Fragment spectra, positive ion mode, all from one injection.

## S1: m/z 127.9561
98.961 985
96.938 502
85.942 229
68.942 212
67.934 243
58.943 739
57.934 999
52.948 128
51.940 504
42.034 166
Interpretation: Reads as inorganic or metal-containing ion. Confidence 0.80.

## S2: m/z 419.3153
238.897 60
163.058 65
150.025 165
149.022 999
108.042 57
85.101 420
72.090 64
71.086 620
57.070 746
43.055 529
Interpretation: [M+H]+ of C26H42O4; a weak lead is Diisononyl phthalate, CC(C)CCCCCCOC(=O)c1ccccc1C(=O)OCCCCCCC(C)C or something close to it. Confidence 0.69.
Chance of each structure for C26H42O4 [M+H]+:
  Diisononyl phthalate, CC(C)CCCCCCOC(=O)c1ccccc1C(=O)OCCCCCCC(C)C: 0.69
  Bis(3,5,5-trimethylhexyl) phthalate, CC(CCOC(=O)c1ccccc1C(=O)OCCC(C)CC(C)(C)C)CC(C)(C)C: 0.08
  none of these: 0.23
Peak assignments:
  m/z 43.055 C3H7+
  m/z 57.070 C4H9+
  m/z 71.086 C5H11+
  m/z 85.101 C6H13+
  m/z 149.022 C8H5O3+

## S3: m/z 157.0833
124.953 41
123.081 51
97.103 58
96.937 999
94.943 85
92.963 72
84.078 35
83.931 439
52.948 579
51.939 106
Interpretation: Reads as inorganic or metal-containing ion. Confidence 0.80.

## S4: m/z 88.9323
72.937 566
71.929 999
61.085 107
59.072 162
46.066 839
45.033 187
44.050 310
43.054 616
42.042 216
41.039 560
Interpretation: Reads as iron adduct ion (FeHO2+). Confidence 0.97.

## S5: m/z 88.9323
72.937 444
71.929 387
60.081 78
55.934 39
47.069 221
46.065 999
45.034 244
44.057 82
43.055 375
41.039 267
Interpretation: Reads as iron adduct ion (FeHO2+). Confidence 0.97.

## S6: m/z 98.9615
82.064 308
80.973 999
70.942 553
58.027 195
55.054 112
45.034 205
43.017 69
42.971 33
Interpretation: Reads as inorganic or metal-containing ion. A better scan would help confirm this. Confidence 0.78.

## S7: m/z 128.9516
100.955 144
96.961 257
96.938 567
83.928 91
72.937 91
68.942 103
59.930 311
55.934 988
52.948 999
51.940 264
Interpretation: Reads as inorganic or metal-containing ion. Confidence 0.80.

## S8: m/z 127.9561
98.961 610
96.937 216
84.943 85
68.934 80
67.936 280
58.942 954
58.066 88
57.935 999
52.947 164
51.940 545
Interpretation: Reads as inorganic or metal-containing ion. Confidence 0.80.

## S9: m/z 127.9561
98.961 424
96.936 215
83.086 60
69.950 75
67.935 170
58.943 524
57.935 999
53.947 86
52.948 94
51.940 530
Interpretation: Reads as inorganic or metal-containing ion. Confidence 0.80.

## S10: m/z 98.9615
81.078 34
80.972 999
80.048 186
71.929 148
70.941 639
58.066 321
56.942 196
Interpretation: Reads as inorganic or metal-containing ion. Confidence 0.80.

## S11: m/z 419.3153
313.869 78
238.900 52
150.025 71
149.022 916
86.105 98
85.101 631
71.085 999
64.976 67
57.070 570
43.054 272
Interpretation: Ion formula probably C26H43O4+. This spectrum alone may not be enough to confirm it. Confidence 0.77.
Peak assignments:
  m/z 43.054 C3H7+
  m/z 57.070 C4H9+
  m/z 71.085 C5H11+
  m/z 85.101 C6H13+
  m/z 149.022 C8H5O3+

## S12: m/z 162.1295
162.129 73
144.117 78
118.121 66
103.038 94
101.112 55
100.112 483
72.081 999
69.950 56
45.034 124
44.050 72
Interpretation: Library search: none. No formula scored well. Low-mass fragments fit 100.112 C6H14N+, 72.081 C4H10N+, 44.050 C2H6N+.

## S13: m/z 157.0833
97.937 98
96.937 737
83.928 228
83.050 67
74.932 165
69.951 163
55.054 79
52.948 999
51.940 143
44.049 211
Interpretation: Reads as inorganic or metal-containing ion. Confidence 0.80.

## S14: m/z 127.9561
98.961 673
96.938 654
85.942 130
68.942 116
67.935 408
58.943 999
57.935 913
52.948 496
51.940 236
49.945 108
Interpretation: Reads as inorganic or metal-containing ion. Confidence 0.80.

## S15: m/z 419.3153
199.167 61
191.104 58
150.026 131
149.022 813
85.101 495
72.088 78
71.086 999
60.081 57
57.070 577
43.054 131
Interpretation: [M+H]+ of C26H42O4; a weak lead is Diisononyl phthalate, CC(C)CCCCCCOC(=O)c1ccccc1C(=O)OCCCCCCC(C)C or something close to it. A better scan would help confirm this. Confidence 0.66.
Chance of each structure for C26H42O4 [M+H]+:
  Diisononyl phthalate, CC(C)CCCCCCOC(=O)c1ccccc1C(=O)OCCCCCCC(C)C: 0.66
  Bis(3,5,5-trimethylhexyl) phthalate, CC(CCOC(=O)c1ccccc1C(=O)OCCC(C)CC(C)(C)C)CC(C)(C)C: 0.07
  none of these: 0.27
Peak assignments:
  m/z 43.054 C3H7+
  m/z 57.070 C4H9+
  m/z 71.086 C5H11+
  m/z 85.101 C6H13+
  m/z 149.022 C8H5O3+

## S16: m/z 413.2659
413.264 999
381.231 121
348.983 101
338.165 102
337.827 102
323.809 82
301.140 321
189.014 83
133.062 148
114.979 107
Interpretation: C24H38NaO4+; most likely C24H38O4 as [M+Na]+. No structure assigned.

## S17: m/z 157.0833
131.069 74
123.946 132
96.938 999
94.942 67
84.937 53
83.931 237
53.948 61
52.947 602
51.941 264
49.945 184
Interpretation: Reads as inorganic or metal-containing ion. Confidence 0.80.

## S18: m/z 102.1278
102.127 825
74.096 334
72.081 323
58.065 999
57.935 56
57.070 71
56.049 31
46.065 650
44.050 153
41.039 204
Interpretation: Likely Triethylamine, CCN(CC)CC (C6H15N, [M+H]+). Confidence 0.80.
Chance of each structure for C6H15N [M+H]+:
  Triethylamine, CCN(CC)CC: 0.80
  none of these: 0.20
Peak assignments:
  m/z 41.039 C3H5+ (loss of C3H11N)
  m/z 44.050 C2H6N+ (loss of C4H10)
  m/z 46.065 C2H8N+ (loss of C4H8)
  m/z 57.070 C4H9+ (loss of C2H7N)
  m/z 58.065 C3H8N+ (loss of C3H8)
  m/z 72.081 C4H10N+ (loss of C2H6)
  m/z 74.096 C4H12N+ (loss of C2H4)
  m/z 102.127 C6H16N+ precursor

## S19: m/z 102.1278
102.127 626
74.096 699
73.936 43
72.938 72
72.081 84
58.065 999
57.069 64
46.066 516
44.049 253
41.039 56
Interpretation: Likely Triethylamine, CCN(CC)CC (C6H15N, [M+H]+). Confidence 0.80.
Chance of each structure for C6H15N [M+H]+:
  Triethylamine, CCN(CC)CC: 0.80
  none of these: 0.20
Peak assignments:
  m/z 41.039 C3H5+ (loss of C3H11N)
  m/z 44.049 C2H6N+ (loss of C4H10)
  m/z 46.066 C2H8N+ (loss of C4H8)
  m/z 57.069 C4H9+ (loss of C2H7N)
  m/z 58.065 C3H8N+ (loss of C3H8)
  m/z 72.081 C4H10N+ (loss of C2H6)
  m/z 74.096 C4H12N+ (loss of C2H4)
  m/z 102.127 C6H16N+ precursor

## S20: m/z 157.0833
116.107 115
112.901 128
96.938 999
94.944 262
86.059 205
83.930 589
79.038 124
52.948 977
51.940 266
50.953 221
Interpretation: Reads as inorganic or metal-containing ion. Confidence 0.80.

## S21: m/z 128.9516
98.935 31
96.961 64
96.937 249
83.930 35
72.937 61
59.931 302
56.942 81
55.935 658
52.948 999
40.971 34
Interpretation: Reads as inorganic or metal-containing ion. Confidence 0.80.

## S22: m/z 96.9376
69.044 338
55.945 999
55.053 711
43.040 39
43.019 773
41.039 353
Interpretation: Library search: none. No formula scored well.

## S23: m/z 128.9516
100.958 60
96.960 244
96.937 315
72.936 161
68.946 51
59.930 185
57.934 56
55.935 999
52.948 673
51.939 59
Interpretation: Reads as inorganic or metal-containing ion. Confidence 0.80.

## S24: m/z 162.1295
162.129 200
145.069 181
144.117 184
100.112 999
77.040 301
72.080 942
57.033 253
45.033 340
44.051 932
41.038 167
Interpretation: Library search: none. No formula scored well. Low-mass fragments fit 100.112 C6H14N+, 72.080 C4H10N+, 41.038 C3H5+.

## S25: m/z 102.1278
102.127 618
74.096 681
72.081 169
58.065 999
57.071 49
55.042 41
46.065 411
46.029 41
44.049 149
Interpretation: Likely Triethylamine, CCN(CC)CC (C6H15N, [M+H]+). Confidence 0.80.
Chance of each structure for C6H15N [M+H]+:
  Triethylamine, CCN(CC)CC: 0.80
  none of these: 0.20
Peak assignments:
  m/z 44.049 C2H6N+ (loss of C4H10)
  m/z 46.065 C2H8N+ (loss of C4H8)
  m/z 57.071 C4H9+ (loss of C2H7N)
  m/z 58.065 C3H8N+ (loss of C3H8)
  m/z 72.081 C4H10N+ (loss of C2H6)
  m/z 74.096 C4H12N+ (loss of C2H4)
  m/z 102.127 C6H16N+ precursor

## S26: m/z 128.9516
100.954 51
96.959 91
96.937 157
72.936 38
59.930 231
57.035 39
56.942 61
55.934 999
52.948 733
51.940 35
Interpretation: Reads as inorganic or metal-containing ion. Confidence 0.80.

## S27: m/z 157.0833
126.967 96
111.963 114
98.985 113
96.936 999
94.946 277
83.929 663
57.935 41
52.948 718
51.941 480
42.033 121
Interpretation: Reads as inorganic or metal-containing ion. Confidence 0.80.

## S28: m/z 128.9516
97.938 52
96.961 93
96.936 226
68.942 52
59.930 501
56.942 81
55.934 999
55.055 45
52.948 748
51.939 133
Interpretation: Reads as inorganic or metal-containing ion. Confidence 0.80.

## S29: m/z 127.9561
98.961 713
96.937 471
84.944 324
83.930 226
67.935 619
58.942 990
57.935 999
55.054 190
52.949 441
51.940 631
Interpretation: Reads as inorganic or metal-containing ion. Confidence 0.80.

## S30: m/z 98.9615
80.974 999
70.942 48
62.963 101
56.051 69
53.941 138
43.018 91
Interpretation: Reads as inorganic or metal-containing ion. Confidence 0.80.

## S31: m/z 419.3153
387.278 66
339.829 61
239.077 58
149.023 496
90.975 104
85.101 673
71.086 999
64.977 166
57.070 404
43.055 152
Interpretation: Ion formula probably C26H43O4+. This spectrum alone may not be enough to confirm it. Confidence 0.74.
Peak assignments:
  m/z 43.055 C3H7+
  m/z 57.070 C4H9+
  m/z 71.086 C5H11+
  m/z 85.101 C6H13+
  m/z 149.023 C8H5O3+

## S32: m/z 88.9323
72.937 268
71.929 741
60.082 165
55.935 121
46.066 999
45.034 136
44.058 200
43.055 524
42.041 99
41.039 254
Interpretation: Reads as iron adduct ion (FeHO2+). Confidence 0.97.

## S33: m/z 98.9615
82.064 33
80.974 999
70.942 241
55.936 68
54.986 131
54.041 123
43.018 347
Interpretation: Reads as inorganic or metal-containing ion. Confidence 0.80.

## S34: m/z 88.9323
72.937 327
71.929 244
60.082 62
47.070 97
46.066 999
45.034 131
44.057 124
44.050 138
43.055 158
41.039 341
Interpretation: Reads as iron adduct ion (FeHO2+). Confidence 0.97.

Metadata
Sample origin: Homo sapiens
Instrument: 6545 Q-TOF LC/MS
Study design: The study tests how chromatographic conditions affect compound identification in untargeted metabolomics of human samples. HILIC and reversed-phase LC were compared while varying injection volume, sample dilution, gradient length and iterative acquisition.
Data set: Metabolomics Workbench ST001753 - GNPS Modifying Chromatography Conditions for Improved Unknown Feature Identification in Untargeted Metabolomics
Keywords: GNPS
